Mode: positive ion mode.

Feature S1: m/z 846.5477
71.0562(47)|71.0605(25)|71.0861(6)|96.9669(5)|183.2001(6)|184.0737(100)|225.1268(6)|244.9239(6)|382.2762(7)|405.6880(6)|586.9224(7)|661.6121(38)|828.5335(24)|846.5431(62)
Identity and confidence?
Neutral losses: H2O to 828.5335. Small ions: 71.0861 C5H11+, 71.0605 C3H7N2+. No confident formula. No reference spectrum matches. Retention 19.5 min.

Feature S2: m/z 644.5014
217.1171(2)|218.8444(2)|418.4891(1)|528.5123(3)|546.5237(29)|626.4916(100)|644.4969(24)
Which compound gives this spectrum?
Neutral losses: H3PO4 to 546.5237. Tentative formulas, best first: C36H71NO6P+, score 0.74. Top candidate: [M+H]+ of C36H70NO6P. Assuming C36H71NO6P+: peaks explained: 626.4916 C36H69NO5P+, 546.5237 C36H68NO2+. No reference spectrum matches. Retention 19.5 min.

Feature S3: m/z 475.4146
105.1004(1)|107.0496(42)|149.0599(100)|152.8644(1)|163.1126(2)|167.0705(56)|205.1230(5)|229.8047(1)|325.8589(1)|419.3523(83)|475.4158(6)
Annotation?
Tentatively octadecyl 3-(3-tert-butyl-4-hydroxyphenyl)propanoate, CCCCCCCCCCCCCCCCCCOC(=O)CCc1ccc(O)c(C(C)(C)C)c1 or a related isomer (C31H54O3, [M+H]+). Likely class: Fatty Acyls. Retention 19.6 min.
Candidates for C31H54O3 [M+H]+, with the chance of each: octadecyl 3-(3-tert-butyl-4-hydroxyphenyl)propanoate, CCCCCCCCCCCCCCCCCCOC(=O)CCc1ccc(O)c(C(C)(C)C)c1, p=0.35 | tetradecyl 3-(3,5-ditert-butyl-4-hydroxyphenyl)propanoate, CCCCCCCCCCCCCCOC(=O)CCc1cc(C(C)(C)C)c(O)c(C(C)(C)C)c1, p=0.06 | octadecan-2-yl 3-(3-tert-butyl-4-hydroxyphenyl)propanoate, CCCCCCCCCCCCCCCCC(C)OC(=O)CCc1ccc(O)c(C(C)(C)C)c1, p=0.04 | octadecyl 3-(2-tert-butyl-4-hydroxyphenyl)propanoate, CCCCCCCCCCCCCCCCCCOC(=O)CCc1ccc(O)cc1C(C)(C)C, p=0.04 | not listed, p=0.51
Annotated peaks: 475.4158: precursor | 419.3523: C27H47O3+ (loss of C4H8) | 205.1230: C13H17O2+ | 167.0705: C9H11O3+ | 149.0599: C9H9O2+ | 107.0496: C7H7O+

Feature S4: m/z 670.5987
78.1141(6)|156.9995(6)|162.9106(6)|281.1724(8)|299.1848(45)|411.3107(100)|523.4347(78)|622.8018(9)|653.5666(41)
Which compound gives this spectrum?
Tentative composition C40H80NO6+. This scan alone may not settle the call. Retention 19.4 min.

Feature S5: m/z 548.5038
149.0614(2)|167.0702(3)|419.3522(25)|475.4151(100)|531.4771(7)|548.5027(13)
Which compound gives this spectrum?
[M+NH4]+ of C35H62O3; probably Irganox 1076, CCCCCCCCCCCCCCCCCCOC(=O)CCc1cc(C(C)(C)C)c(O)c(C(C)(C)C)c1 or a near isomer. Likely class: Fatty Acyls. Retention 19.4 min.
Candidates for C35H62O3 [M+NH4]+, with the chance of each: Irganox 1076, CCCCCCCCCCCCCCCCCCOC(=O)CCc1cc(C(C)(C)C)c(O)c(C(C)(C)C)c1, p=0.75 | octadecyl 3-(2,3-ditert-butyl-4-hydroxyphenyl)propanoate, CCCCCCCCCCCCCCCCCCOC(=O)CCc1ccc(O)c(C(C)(C)C)c1C(C)(C)C, p=0.03 | not listed, p=0.22
Annotated peaks: 548.5027: precursor | 531.4771: C35H63O3+ (loss of NH3) | 475.4151: C31H55O3+ (loss of C4H11N) | 419.3522: C27H47O3+ (loss of C8H19N)

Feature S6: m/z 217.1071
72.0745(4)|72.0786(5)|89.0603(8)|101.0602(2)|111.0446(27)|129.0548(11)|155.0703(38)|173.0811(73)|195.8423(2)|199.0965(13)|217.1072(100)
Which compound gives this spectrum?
Tentative composition C10H17O5+. This scan alone may not settle the call. Retention 19.4 min.
Candidates for C10H16O5 [M+H]+, with the chance of each: Lactone G (AA-DEG), O=C1CCCCC(=O)OCCOCCO1, p=0.34 | not listed, p=0.66
Annotated peaks: 217.1072: precursor | 199.0965: C10H15O4+ (loss of H2O) | 173.0811: C8H13O4+ (loss of C2H4O) | 155.0703: C8H11O3+ (loss of C2H6O2) | 129.0548: C6H9O3+ (loss of C4H8O2) | 111.0446: C6H7O2+ (loss of C4H10O3) | 89.0603: C4H9O2+ (loss of C6H8O3)

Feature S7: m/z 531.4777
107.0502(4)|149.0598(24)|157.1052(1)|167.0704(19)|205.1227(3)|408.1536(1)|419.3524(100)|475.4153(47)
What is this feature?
[M+H]+ of C35H62O3; probably Irganox 1076, CCCCCCCCCCCCCCCCCCOC(=O)CCc1cc(C(C)(C)C)c(O)c(C(C)(C)C)c1 or a near isomer. Likely class: Fatty Acyls. Retention 19.5 min.
Candidates for C35H62O3 [M+H]+, with the chance of each: Irganox 1076, CCCCCCCCCCCCCCCCCCOC(=O)CCc1cc(C(C)(C)C)c(O)c(C(C)(C)C)c1, p=0.48 | not listed, p=0.52
Annotated peaks: 475.4153: C31H55O3+ (loss of C4H8) | 419.3524: C27H47O3+ (loss of C8H16) | 167.0704: C9H11O3+ | 149.0598: C9H9O2+

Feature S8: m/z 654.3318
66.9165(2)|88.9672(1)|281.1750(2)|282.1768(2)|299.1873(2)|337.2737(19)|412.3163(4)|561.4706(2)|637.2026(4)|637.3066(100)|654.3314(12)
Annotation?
Tentative composition C33H54NO8P2+. This scan alone may not settle the call. Retention 19.4 min.
Candidates for C33H50O8P2 [M+NH4]+, with the chance of each: CC(C)(C)c1ccc(OP2(=O)OCC3(CO2)COP(=O)(Oc2ccc(C(C)(C)C)cc2C(C)(C)C)OC3)c(C(C)(C)C)c1, p=0.33 | not listed, p=0.67
Annotated peaks: 654.3314: precursor | 637.3066: C33H51O8P2+ (loss of NH3) | 337.2737: C21H37O3+

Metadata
Mass spectrometer: Q Exactive
Material: lipid standard mix
Run type: standard
Dataset: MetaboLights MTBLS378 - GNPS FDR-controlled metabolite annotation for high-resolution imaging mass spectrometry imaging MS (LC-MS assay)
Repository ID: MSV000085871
